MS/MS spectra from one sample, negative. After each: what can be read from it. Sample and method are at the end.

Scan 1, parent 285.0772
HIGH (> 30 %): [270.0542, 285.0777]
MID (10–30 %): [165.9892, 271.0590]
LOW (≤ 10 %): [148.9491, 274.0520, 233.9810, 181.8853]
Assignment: Probably not a sample metabolite as such: iron adduct ion, FeC13H20NONa-. Estimated probability 0.64. Elutes at 8.7 min. Energy setting: 30.

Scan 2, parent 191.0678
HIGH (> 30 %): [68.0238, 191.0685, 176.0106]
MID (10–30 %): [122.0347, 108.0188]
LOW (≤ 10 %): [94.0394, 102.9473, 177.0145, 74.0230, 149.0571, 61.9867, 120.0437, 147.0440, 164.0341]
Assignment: Tentatively 1,3-bis(1,2,4-triazol-1-yl)propan-2-one, O=C(Cn1cncn1)Cn1cncn1 (C7H8N6O, [M-H]-). Estimated probability 0.56. Elutes at 8.8 min. Energy setting: 30.
Chance of each structure for C7H8N6O [M-H]-: 1,3-bis(1,2,4-triazol-1-yl)propan-2-one, O=C(Cn1cncn1)Cn1cncn1: 0.56; something else: 0.44
Assigned peaks: 94.0394 C4H4N3- (C3H3N3O lost); 108.0188 C4H2N3O- (C3H5N3 lost); 122.0347 C5H4N3O- (C2H3N3 lost); 191.0685 precursor

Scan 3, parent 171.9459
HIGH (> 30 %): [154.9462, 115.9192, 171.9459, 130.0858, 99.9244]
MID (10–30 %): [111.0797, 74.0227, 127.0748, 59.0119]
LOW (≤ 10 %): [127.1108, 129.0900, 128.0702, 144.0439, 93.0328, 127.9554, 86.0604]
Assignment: Not annotated. The spectrum may be mixed. Elutes at 8.9 min. Energy setting: 30.

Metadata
Sample origin: Mus musculus
Instrument: Thermo Q Exactive Orbitrap
Run details: material: kidney; time: day 21 after surgery; method: negative mode; strain: C57BL/6; treatment: unilateral ischemia-reperfusion (UIR); chromatography: Reversed phase; ACQUITY UPLC® HSS T3 column
Title: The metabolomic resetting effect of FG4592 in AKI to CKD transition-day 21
